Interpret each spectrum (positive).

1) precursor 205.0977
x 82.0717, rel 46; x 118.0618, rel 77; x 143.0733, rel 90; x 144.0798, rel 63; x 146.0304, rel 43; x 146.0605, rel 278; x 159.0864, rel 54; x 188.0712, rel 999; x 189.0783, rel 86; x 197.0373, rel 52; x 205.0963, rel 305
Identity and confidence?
[M+H]+ of C11H12N2O2, probably Tryptophan, NC(Cc1c[nH]c2ccccc12)C(=O)O. This scan alone may not settle the call. Retention 152 s.
Possible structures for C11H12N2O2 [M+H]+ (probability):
- 0.86 Tryptophan, NC(Cc1c[nH]c2ccccc12)C(=O)O
- 0.14 something else
Peaks:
- 144.0798 C10H10N+
- 146.0605 C9H8NO+
- 188.0712 C11H10NO2+
- 205.0963 precursor

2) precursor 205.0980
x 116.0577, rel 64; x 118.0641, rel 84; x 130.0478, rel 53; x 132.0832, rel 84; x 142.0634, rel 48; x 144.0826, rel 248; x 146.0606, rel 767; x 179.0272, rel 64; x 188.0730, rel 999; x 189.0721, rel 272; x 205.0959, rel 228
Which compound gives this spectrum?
Ion formula probably C11H13N2O2+. This scan alone may not settle the call. Retention 156 s.

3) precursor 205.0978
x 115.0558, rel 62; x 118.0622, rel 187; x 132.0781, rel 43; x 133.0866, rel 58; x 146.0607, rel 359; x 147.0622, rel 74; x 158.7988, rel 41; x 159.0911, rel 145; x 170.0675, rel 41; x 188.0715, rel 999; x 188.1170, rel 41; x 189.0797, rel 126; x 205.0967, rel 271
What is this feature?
[M+H]+ of C11H12N2O2, probably Tryptophan, NC(Cc1c[nH]c2ccccc12)C(=O)O. This scan alone may not settle the call. Retention 156 s.
Possible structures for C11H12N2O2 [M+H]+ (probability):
- 0.84 Tryptophan, NC(Cc1c[nH]c2ccccc12)C(=O)O
- 0.16 something else
Peaks:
- 115.0558 C9H7+
- 146.0607 C9H8NO+
- 159.0911 C10H11N2+ tryptophan immonium
- 188.0715 C11H10NO2+
- 205.0967 precursor

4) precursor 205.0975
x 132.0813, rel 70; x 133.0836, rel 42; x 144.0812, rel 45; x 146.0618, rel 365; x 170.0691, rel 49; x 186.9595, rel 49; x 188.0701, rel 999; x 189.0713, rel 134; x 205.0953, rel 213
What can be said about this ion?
[M+H]+ of C11H12N2O2, probably Tryptophan, NC(Cc1c[nH]c2ccccc12)C(=O)O. This scan alone may not settle the call. Retention 158 s.
Possible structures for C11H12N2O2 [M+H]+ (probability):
- 0.84 Tryptophan, NC(Cc1c[nH]c2ccccc12)C(=O)O
- 0.16 something else
Peaks:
- 132.0813 C9H10N+
- 144.0812 C10H10N+
- 188.0701 C11H10NO2+
- 205.0953 precursor

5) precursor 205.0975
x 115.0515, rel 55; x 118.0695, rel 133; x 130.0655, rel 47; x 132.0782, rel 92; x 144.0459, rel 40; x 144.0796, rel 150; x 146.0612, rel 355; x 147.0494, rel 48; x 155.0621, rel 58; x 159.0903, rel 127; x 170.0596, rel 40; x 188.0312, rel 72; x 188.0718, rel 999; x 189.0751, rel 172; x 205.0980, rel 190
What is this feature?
[M+H]+ of C11H12N2O2, probably Tryptophan, NC(Cc1c[nH]c2ccccc12)C(=O)O. This scan alone may not settle the call. Retention 159 s.
Possible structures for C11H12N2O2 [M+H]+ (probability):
- 0.87 Tryptophan, NC(Cc1c[nH]c2ccccc12)C(=O)O
- 0.13 something else
Peaks:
- 115.0515 C4H7N2O2+
- 130.0655 C9H8N+ indolylmethyl (quinolinium)
- 144.0459 C9H6NO+
- 146.0612 C9H8NO+
- 155.0621 C10H7N2+
- 170.0596 C11H8NO+
- 188.0718 C11H10NO2+
- 205.0980 precursor

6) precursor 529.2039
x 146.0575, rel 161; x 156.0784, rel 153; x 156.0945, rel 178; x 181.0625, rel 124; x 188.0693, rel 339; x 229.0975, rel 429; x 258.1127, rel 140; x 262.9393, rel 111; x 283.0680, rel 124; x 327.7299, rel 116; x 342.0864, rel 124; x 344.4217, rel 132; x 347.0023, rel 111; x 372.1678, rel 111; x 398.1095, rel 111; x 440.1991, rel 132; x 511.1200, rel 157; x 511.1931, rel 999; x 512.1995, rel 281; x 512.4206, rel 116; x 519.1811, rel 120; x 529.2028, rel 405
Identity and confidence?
Precursor loses H2O to 511.1931. Tentative formulas, best first: C23H33N2O12+ 0.20. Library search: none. Retention 178 s.

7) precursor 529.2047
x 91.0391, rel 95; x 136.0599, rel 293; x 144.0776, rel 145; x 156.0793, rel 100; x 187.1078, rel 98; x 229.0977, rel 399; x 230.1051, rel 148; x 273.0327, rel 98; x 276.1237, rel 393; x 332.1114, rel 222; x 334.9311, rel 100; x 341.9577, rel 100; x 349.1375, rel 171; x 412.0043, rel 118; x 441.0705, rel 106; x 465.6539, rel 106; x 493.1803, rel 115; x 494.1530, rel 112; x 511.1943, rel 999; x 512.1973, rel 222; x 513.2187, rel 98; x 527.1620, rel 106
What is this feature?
Precursor loses H2O to 511.1943. By mass alone: 91.0391 C3H7O3+. Tentative formulas, best first: C23H33N2O12+ 0.20. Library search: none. Retention 179 s.

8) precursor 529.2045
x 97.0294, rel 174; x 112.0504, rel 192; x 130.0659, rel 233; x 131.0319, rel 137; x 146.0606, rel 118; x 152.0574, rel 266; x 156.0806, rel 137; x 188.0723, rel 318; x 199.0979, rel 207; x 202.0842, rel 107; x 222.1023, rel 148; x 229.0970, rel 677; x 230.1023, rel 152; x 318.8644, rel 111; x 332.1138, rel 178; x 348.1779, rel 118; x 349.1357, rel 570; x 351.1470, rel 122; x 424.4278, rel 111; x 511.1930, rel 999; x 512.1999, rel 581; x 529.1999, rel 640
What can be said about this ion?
Precursor loses H2O to 511.1930. By mass alone: 130.0659 C9H8N+, 97.0294 C5H5O2+. No confident formula. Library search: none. Retention 180 s.

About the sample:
Organism or sample type: Mus musculus
Instrument: Bruker impact HD (Q-TOF)
Time: embryonic day 17.5
Material: fetal liver
Project: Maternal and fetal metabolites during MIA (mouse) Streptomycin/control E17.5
Keywords: microbiome, fetomaternal, pregnancy, antibiotics
